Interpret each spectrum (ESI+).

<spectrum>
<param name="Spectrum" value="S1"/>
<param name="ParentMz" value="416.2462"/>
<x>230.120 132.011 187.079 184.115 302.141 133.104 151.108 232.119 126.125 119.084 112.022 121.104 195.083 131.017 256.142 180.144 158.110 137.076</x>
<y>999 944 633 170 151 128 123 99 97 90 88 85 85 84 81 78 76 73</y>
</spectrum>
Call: Formula candidates: C21H38NO5S+ (60% of fragment height). If right, neutral C21H37NO5S, [M+H]+. If C21H38NO5S+: assigned ions: 302.141 C14H24NO4S+, 230.120 C11H20NO2S+, 195.083 C11H15OS+, 187.079 C9H15O2S+, 184.115 C10H18NS+, 133.104 C7H17S+, 132.011 C4H6NO2S+, 119.084 C9H11+, 112.022 C5H6NS+. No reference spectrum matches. It comes off at 307 s.

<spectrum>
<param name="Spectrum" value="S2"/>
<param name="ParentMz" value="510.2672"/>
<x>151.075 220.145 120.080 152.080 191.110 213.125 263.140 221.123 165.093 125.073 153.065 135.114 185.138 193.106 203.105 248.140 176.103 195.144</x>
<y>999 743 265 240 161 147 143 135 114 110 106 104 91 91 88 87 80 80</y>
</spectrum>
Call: Tentative composition C24H41NNaO9+. This ion alone may not settle the call. It comes off at 309 s.
Annotated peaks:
220.145 = C14H20O2+•
213.125 = C13H18NaO+
203.105 = C11H16NaO2+
151.075 = C9H11O2+
120.080 = C8H10N+

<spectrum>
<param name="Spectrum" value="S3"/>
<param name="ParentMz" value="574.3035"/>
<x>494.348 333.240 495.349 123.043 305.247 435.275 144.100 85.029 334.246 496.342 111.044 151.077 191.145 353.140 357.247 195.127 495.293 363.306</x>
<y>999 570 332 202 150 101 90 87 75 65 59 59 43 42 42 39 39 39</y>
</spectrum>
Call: Neutral losses: SO3 to 494.348. Small ions: 111.044 C6H7O2+. No formula scored well. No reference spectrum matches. It comes off at 341 s.

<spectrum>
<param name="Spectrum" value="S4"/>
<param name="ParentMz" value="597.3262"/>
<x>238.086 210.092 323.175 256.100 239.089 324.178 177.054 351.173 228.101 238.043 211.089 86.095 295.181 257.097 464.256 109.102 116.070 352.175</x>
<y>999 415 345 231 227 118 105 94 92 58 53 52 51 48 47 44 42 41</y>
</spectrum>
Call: Tentative composition C32H45N4O7+. This ion alone may not settle the call. It comes off at 326 s.
Annotated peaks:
323.175 = C20H23N2O2+
295.181 = C19H23N2O+
238.086 = C15H12NO2+
228.101 = C14H14NO2+
210.092 = C14H12NO+
177.054 = C10H9O3+
116.070 = C5H10NO2+

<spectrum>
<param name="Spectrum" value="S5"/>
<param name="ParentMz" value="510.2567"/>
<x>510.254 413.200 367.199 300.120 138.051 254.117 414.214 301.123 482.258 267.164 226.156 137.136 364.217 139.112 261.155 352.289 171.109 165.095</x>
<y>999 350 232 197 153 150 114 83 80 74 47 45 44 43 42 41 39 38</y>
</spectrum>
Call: Tentative composition C26H37N3NaO6+. Likely class: Carboxylic acids and derivatives. This ion alone may not settle the call. It comes off at 341 s.
Annotated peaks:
510.254 = precursor
300.120 = C15H19NNaO4+
254.117 = C16H16NO2+
226.156 = C14H21NNa+
139.112 = C9H15O+

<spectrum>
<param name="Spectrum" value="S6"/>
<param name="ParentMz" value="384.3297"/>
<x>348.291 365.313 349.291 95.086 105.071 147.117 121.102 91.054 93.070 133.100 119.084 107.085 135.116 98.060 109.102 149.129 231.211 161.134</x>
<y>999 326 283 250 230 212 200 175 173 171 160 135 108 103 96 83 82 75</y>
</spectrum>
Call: Small ions: 147.117 C11H15+, 135.116 C10H15+, 133.100 C10H13+, 109.102 C8H13+, 107.085 C8H11+, 98.060 C5H8NO+, 95.086 C7H11+, 93.070 C7H9+, 91.054 C7H7+. Possible markers: 91.054 (benzyl or tropylium). No formula scored well. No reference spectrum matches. It comes off at 319 s.

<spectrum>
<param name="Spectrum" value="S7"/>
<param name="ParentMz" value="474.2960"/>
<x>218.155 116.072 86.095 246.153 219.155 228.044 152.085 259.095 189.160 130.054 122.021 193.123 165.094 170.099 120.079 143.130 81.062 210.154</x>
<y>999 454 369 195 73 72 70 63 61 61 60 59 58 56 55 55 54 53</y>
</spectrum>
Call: Tentative composition C26H40N3O5+. This scan alone may not settle the call. It comes off at 321 s.

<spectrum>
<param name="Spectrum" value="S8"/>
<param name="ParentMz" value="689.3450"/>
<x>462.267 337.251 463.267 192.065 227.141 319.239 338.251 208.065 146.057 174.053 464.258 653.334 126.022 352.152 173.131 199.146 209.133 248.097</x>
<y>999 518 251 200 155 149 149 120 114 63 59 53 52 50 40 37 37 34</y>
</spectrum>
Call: Tentative composition C36H53N2O9S+. It comes off at 315 s.
Ranked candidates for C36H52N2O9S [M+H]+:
CC(CCC(=O)NCCS(=O)(=O)O)C1CCC2C3C(O)CC4CC(OC(=O)CC5C(=O)Nc6ccccc65)CCC4(C)C3CC(O)C12C (in silico): 16%
other: 84%
Annotated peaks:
352.152 = C21H22NO4+
319.239 = C19H31N2O2+
208.065 = C10H12N2OS+•
192.065 = C10H10NO3+
126.022 = C2H8NO3S+

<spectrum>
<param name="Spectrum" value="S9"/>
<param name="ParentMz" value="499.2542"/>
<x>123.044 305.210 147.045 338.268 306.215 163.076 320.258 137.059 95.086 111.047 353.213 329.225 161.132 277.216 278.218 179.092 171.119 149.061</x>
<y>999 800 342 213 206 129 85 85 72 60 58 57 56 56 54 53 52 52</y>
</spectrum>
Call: Likely formula C25H38O10 ([M+H]+, ion C25H39O10+). It comes off at 324 s.
Annotated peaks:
305.210 = C19H29O3+ loss of C6H10O7
277.216 = C18H29O2+
161.132 = C12H17+
147.045 = C9H7O2+
137.059 = C8H9O2+
123.044 = C7H7O2+
95.086 = C7H11+

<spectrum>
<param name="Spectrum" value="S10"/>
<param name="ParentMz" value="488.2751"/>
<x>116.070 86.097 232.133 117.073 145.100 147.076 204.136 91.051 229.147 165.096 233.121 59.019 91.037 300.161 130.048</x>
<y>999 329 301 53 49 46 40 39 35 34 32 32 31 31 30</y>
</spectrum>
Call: Likely formula C26H37N3O6 ([M+H]+, ion C26H38N3O6+). Likely class: Carboxylic acids and derivatives. This scan alone may not settle the call. It comes off at 340 s.
Annotated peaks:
232.133 = C14H18NO2+
147.076 = C5H11N2O3+
145.100 = C11H13+
116.070 = C5H10NO2+

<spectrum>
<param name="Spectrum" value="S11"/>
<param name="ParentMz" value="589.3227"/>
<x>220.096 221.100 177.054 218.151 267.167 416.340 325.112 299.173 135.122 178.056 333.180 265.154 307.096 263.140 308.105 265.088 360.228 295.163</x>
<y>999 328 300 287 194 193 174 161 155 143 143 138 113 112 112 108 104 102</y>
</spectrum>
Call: No formula scored well. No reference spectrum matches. It comes off at 308 s.

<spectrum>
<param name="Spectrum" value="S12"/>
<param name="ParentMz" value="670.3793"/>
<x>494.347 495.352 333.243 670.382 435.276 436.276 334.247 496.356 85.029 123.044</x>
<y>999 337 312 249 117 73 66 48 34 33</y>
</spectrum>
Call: Likely formula C34H55NO12 ([M+H]+, ion C34H56NO12+). It comes off at 326 s.
Ranked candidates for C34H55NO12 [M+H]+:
C[N+](C)(C)CC(CC(=O)[O-])OC(=O)CCCCCCCCCCCCCCc1cc(O)cc(OC2OC(C(=O)O)C(O)C(O)C2O)c1 (in silico): 22%
other: 78%
Annotated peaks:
670.382 = precursor
494.347 = C28H48NO6+ loss of C6H8O6
333.243 = C21H33O3+

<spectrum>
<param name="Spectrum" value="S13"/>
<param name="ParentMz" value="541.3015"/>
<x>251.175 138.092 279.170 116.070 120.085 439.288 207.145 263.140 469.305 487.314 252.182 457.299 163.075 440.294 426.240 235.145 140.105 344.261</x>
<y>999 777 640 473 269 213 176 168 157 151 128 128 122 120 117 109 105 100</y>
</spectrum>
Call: Tentative composition C29H41N4O6+. This scan alone may not settle the call. It comes off at 306 s.
Annotated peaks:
469.305 = C28H41N2O4+ loss of CN2O2
279.170 = C15H23N2O3+
263.140 = C14H19N2O3+
252.182 = C14H24N2O2+•
251.175 = C14H23N2O2+
235.145 = C13H19N2O2+
207.145 = C7H19N4O3+
163.075 = C10H11O2+
138.092 = C8H12NO+
116.070 = C5H10NO2+

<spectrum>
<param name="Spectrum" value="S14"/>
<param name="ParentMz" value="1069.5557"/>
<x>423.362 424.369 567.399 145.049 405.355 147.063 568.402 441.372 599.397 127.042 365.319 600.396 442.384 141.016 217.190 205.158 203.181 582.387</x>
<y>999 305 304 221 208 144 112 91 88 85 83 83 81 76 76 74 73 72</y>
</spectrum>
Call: [M+H]+ of C54H84O21; a weak lead is Soyasaponin bg, CC1=C(O)C(=O)CC(OC2CC(C)(C)CC3C4=CCC5C6(C)CCC(OC7OC(C(=O)O)C(O)C(O)C7OC7OC(CO)C(O)C(O)C7OC7OC(C)C(O)C(O)C7O)C(C)(CO)C6CCC5(C)C4(C)CCC23C)O1 or something close to it. It comes off at 342 s.
Ranked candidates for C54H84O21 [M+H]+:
Soyasaponin bg, CC1=C(O)C(=O)CC(OC2CC(C)(C)CC3C4=CCC5C6(C)CCC(OC7OC(C(=O)O)C(O)C(O)C7OC7OC(CO)C(O)C(O)C7OC7OC(C)C(O)C(O)C7O)C(C)(CO)C6CCC5(C)C4(C)CCC23C)O1: 69%
other: 31%
Annotated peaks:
599.397 = C29H59O12+
441.372 = C30H49O2+
424.369 = C30H48O+•
423.362 = C30H47O+
405.355 = C23H49O5+
365.319 = C27H41+
205.158 = C14H21O+
145.049 = C6H9O4+

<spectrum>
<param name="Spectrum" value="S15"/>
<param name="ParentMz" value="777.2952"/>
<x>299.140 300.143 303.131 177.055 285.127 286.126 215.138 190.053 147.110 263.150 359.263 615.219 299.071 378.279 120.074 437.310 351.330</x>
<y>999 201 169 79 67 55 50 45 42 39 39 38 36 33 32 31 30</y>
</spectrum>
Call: Tentative composition C39H45N4O13+. This scan alone may not settle the call. It comes off at 301 s.
Annotated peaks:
299.140 = C17H19N2O3+
285.127 = C21H17O+
215.138 = C10H19N2O3+
177.055 = C10H9O3+

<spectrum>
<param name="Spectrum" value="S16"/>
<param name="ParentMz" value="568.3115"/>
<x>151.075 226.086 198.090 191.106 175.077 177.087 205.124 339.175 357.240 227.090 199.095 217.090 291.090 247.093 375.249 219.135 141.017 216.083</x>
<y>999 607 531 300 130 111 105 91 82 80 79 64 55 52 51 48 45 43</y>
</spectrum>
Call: Tentative composition C29H46NO10+. This scan alone may not settle the call. It comes off at 346 s.
Annotated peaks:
226.086 = C14H12NO2+
198.090 = C13H12NO+
191.106 = C12H15O2+
151.075 = C9H11O2+

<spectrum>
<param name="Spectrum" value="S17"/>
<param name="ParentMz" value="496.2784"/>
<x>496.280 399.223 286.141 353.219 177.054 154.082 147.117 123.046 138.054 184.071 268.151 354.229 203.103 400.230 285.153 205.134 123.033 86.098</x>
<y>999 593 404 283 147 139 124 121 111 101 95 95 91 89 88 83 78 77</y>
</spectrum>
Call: Small ions: 147.117 C11H15+. No formula scored well. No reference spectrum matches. It comes off at 321 s.

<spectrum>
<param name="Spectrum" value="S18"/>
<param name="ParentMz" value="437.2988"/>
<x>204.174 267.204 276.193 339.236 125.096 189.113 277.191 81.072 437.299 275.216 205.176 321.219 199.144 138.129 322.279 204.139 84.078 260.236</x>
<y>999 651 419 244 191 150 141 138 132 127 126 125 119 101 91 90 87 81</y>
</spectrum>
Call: Small ions: 125.096 C8H13O+. No formula scored well. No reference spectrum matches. It comes off at 339 s.

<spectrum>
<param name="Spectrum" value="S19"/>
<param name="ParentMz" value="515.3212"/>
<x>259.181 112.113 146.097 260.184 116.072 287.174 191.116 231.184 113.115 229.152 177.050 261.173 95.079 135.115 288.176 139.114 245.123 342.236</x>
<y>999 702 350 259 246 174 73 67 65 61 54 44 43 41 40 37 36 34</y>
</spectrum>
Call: Likely formula C28H42N4O5 ([M+H]+, ion C28H43N4O5+). Likely class: Carboxylic acids and derivatives. It comes off at 308 s.
Annotated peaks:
287.174 = C17H23N2O2+
259.181 = C16H23N2O+
231.184 = C15H23N2+
177.050 = C5H9N2O5+
146.097 = C10H12N+

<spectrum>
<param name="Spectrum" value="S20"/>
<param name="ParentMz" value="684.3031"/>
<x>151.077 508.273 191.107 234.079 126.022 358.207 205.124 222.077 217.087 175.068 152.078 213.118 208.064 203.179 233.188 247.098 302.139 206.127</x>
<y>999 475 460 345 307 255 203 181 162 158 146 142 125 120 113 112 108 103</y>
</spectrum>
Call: Tentative composition C33H50NO12S+. It comes off at 305 s.
Ranked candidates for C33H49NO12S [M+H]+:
CC(=CCCC1(C)CCc2cc(OC3OC(C(=O)O)C(O)C(O)C3O)c(C)c(C)c2O1)CCC=C(C)CCC(=O)NCCS(=O)(=O)O (in silico): 12%
other: 88%
Annotated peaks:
358.207 = C14H32NO9+
302.139 = C17H20NO4+
247.098 = C17H13NO+•
234.079 = C9H16NO4S+
217.087 = C16H11N+•
208.064 = C7H14NO4S+
205.124 = C10H21O2S+
203.179 = C15H23+
191.107 = C12H15O2+
126.022 = C2H8NO3S+

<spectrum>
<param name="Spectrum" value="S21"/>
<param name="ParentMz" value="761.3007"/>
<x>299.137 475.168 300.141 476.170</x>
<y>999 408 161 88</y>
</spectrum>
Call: [M+H]+ of C39H44N4O12; a weak lead is Bilirubin glucuronide, C=CC1=C(C)C(=Cc2[nH]c(Cc3[nH]c(C=C4NC(=O)C(C)=C4C=C)c(C)c3CCC(=O)O)c(CCC(=O)OC3OC(C(=O)O)C(O)C(O)C3O)c2C)NC1=O or something close to it. Likely class: Tetrapyrroles and derivatives. It comes off at 341 s.
Ranked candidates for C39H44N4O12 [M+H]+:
Bilirubin glucuronide, C=CC1=C(C)C(=Cc2[nH]c(Cc3[nH]c(C=C4NC(=O)C(C)=C4C=C)c(C)c3CCC(=O)O)c(CCC(=O)OC3OC(C(=O)O)C(O)C(O)C3O)c2C)NC1=O: 23%
mono(glucosyluronic acid)bilirubin, C=CC1=C(C)C(=Cc2[nH]c(Cc3[nH]c(C=C4NC(=O)C(C)=C4C=C)c(C)c3CCC(=O)OC3OC(C(=O)O)C(O)C(O)C3O)c(CCC(=O)O)c2C)NC1=O: 21%
C=CC1=C(C)C(=Cc2[nH]c(Cc3[nH]c(C=C4NC(=O)C(C)=C4C=C)c(C)c3CCC(=O)O)c(CCC(=O)OC3C(O)C(O)OC(C(=O)O)C3O)c2C)NC1=O: 3%
C=CC1=C(C)C(=Cc2[nH]c(Cc3[nH]c(C=C4NC(=O)C(C)=C4C=C)c(C)c3CCC(=O)O)c(CCC(=O)OC3C(O)OC(C(=O)O)C(O)C3O)c2C)NC1=O: 3%
other: 50%
Annotated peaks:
299.137 = C17H19N2O3+

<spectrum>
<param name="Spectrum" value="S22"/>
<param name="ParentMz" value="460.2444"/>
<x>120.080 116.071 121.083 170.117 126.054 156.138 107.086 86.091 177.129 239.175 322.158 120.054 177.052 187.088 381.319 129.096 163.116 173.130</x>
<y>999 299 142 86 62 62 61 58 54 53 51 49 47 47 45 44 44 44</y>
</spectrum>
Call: Small ions: 116.071 C5H10NO2+, 107.086 C8H11+. No formula scored well. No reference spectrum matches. It comes off at 310 s.

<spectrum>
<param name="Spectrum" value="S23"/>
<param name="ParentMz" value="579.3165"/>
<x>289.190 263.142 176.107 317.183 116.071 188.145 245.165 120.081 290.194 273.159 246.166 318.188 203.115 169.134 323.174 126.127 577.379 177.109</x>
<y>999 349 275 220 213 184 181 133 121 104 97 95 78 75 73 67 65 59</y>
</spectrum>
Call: Likely formula C32H42N4O6 ([M+H]+, ion C32H43N4O6+). It comes off at 322 s.
Annotated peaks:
323.174 = C20H23N2O2+
289.190 = C17H25N2O2+
273.159 = C16H21N2O2+
263.142 = C19H19O+
245.165 = C15H21N2O+
176.107 = C11H14NO+
169.134 = C9H17N2O+
126.127 = C8H16N+
120.081 = C8H10N+
116.071 = C5H10NO2+

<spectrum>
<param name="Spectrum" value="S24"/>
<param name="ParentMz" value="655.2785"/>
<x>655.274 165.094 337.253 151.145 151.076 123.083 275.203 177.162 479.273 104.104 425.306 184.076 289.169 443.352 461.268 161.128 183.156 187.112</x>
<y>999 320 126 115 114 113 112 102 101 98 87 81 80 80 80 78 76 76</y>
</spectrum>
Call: Small ions: 151.076 C9H11O2+. No formula scored well. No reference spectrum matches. It comes off at 331 s.

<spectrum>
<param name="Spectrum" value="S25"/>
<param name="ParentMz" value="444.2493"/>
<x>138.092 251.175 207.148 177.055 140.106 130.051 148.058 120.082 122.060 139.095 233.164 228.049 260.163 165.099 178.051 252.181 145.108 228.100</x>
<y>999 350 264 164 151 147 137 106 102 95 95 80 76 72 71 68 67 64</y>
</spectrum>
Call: Small ions: 145.108 C5H13N4O+, 138.092 C8H12NO+, 122.060 C7H8NO+. No formula scored well. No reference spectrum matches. It comes off at 310 s.

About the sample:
Organism or sample type: Mus musculus
Acquired on: maXis
Extract: methanol-water (7:3)
Method: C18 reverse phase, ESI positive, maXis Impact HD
Health: healthy
Background: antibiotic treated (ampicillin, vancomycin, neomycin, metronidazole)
Treatment: gavage of Glycocholic acid
Material: feces
Data set: Antibiotic Mice All Tissue
Keywords: Antibiotics, Bile Acids, Mice tissue
